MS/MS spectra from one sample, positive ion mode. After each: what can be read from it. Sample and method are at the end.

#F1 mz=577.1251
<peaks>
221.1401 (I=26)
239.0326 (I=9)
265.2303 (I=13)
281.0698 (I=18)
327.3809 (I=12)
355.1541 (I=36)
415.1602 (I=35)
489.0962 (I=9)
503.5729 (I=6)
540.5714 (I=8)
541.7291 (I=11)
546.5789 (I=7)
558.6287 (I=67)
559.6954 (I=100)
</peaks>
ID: Reads as siloxane background ion. This scan alone may not settle the call. RT = 21.0 min

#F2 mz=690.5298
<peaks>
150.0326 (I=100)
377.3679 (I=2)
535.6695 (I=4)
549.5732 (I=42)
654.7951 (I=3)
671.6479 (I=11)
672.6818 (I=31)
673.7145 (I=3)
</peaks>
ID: Reads as inorganic or metal-containing ion. This scan alone may not settle the call. RT = 21.0 min

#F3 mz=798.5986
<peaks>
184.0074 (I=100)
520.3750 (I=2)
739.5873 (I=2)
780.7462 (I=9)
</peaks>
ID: Ion formula probably C45H85NO8P+. This scan alone may not settle the call. RT = 21.1 min

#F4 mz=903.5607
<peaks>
503.2437 (I=2)
515.2435 (I=2)
531.2381 (I=7)
559.2326 (I=3)
591.2590 (I=14) [C35H35N4O5+]
609.2690 (I=4)
701.6542 (I=8)
807.5207 (I=3)
809.5344 (I=5)
825.5302 (I=48) [C53H69N4O4+ (loss of C2H6O3)]
853.5247 (I=19) [C54H69N4O5+ (loss of CH6O2)]
861.7274 (I=3)
885.5503 (I=100) [C55H73N4O6+ (loss of H2O)]
903.5605 (I=45) [precursor]
</peaks>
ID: Likely formula C55H74N4O7 ([M+H]+, ion C55H75N4O7+). Class: Tetrapyrroles and derivatives. RT = 21.1 min

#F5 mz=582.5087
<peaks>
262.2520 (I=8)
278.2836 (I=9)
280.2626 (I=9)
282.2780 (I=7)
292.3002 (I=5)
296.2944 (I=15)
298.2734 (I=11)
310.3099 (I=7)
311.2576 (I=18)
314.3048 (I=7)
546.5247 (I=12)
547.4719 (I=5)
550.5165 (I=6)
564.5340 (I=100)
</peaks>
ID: Ion formula C35H68NO5+; adduct and structure open. RT = 21.1 min

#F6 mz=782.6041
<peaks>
184.0031 (I=100)
468.4573 (I=7) [C33H58N+]
482.4276 (I=16)
500.4353 (I=47)
518.4506 (I=15)
528.5339 (I=5) [C33H70NO3+]
599.6382 (I=3)
723.5120 (I=12)
750.7361 (I=17)
764.6255 (I=14)
765.4042 (I=2)
</peaks>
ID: Likely the lipid PE 40:2 (C45H86NO8P, [M+H-H2O]+). RT = 21.1 min

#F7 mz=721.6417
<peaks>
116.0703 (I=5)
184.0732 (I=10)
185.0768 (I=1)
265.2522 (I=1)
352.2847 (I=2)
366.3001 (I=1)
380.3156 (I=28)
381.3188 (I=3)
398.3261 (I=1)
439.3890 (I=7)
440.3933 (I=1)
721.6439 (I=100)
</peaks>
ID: Small ions: 116.0703 C5H10NO2+. Formula candidates: C44H85N2O5+ (83% of fragment height). RT = 21.1 min

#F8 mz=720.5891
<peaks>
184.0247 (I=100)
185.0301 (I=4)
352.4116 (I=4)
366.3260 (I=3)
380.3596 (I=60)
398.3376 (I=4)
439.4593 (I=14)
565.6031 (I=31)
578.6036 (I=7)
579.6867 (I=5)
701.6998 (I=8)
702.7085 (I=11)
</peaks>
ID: Ion formula probably C40H83NO7P+. This scan alone may not settle the call. RT = 21.1 min

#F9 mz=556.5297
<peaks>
95.0851 (I=2)
254.2841 (I=3)
266.2839 (I=25) [C18H36N+]
272.2581 (I=14) [C16H34NO2+]
284.2945 (I=34) [C18H38NO+]
302.3048 (I=2)
311.2940 (I=4) [C20H39O2+]
520.5081 (I=11) [C34H66NO2+ (loss of 2 H2O)]
538.5184 (I=100) [C34H68NO3+ (loss of H2O)]
</peaks>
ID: Likely the lipid Cer 34:0;O3 (C34H69NO4, [M+H]+). RT = 21.1 min

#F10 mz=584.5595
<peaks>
266.2838 (I=11) [C18H36N+]
280.2992 (I=11) [C19H38N+]
284.2943 (I=15) [C18H38NO+]
286.2735 (I=6) [C17H36NO2+]
298.3099 (I=17) [C19H40NO+]
300.2891 (I=6) [C18H38NO2+]
548.5397 (I=14) [C36H70NO2+ (loss of 2 H2O)]
566.5495 (I=100) [C36H72NO3+ (loss of H2O)]
</peaks>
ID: A weak lead: Cer 36:0;O3, C36H73NO4, [M+H]+. RT = 21.2 min

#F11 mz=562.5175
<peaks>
95.0851 (I=4)
109.1008 (I=3)
121.1009 (I=3)
135.1165 (I=2)
262.2524 (I=3)
264.2679 (I=7) [C18H34N+]
266.2473 (I=12) [C17H32NO+]
266.2837 (I=12) [C18H36N+]
278.2837 (I=100) [C19H36N+]
296.2940 (I=25) [C19H38NO+]
498.5026 (I=19) [C35H64N+ (loss of CH2O2 + H2O)]
514.4971 (I=23) [C35H64NO+ (loss of CH4O2)]
526.4972 (I=18) [C36H64NO+ (loss of 2 H2O)]
544.5080 (I=10) [C36H66NO2+ (loss of H2O)]
</peaks>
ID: A weak lead: Cer 36:3;O2, C36H67NO3, [M+H]+. RT = 21.2 min

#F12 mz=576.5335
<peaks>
96.0803 (I=4) [C6H10N+]
121.1009 (I=3)
133.1009 (I=4)
135.1166 (I=4)
147.1166 (I=5) [C11H15+]
261.2574 (I=3)
273.2571 (I=18) [C20H33+]
286.2735 (I=20) [C17H36NO2+]
290.2837 (I=100) [C20H36N+]
308.2942 (I=15) [C20H38NO+]
352.3204 (I=4)
364.3206 (I=3)
382.3309 (I=5) [C23H44NO3+ (loss of C14H26)]
558.5237 (I=6) [C37H68NO2+ (loss of H2O)]
</peaks>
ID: Likely the lipid Cer 37:3;O2 (C37H69NO3, [M+H]+). RT = 21.3 min

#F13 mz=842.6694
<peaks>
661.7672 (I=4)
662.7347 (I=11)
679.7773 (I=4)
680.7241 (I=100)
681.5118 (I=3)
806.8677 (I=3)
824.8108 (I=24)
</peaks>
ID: Ion formula probably C48H92NO10+. This scan alone may not settle the call. Some main peaks are unassigned, so the spectrum may be mixed. RT = 21.4 min

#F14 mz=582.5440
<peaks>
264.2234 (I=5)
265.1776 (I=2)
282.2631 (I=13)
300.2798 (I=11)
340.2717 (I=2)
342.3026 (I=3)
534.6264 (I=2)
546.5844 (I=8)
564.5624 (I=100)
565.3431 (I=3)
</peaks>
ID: Ion formula C36H72NO4+; adduct and structure open. This scan alone may not settle the call. Some main peaks are unassigned, so the spectrum may be mixed. RT = 21.4 min

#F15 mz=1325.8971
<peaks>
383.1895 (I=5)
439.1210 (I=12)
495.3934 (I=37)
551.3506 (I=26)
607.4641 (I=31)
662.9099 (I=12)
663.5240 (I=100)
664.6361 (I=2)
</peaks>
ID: Ion formula C84H127O8P2+; adduct and structure open. This ion alone may not settle the call. Some main peaks are unassigned, so the spectrum may be mixed. RT = 21.5 min

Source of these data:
Source given for the study: soil microbial community
Mass spectrometer: LTQ Orbitrap Velos Pro
This injection: material: arid grassland soil; treatment: rewetting with water to 19% gravimetric water; time: 20 min after wet-up; method: LC-MS/MS positive mode, reversed-phase lipidomics
Dataset: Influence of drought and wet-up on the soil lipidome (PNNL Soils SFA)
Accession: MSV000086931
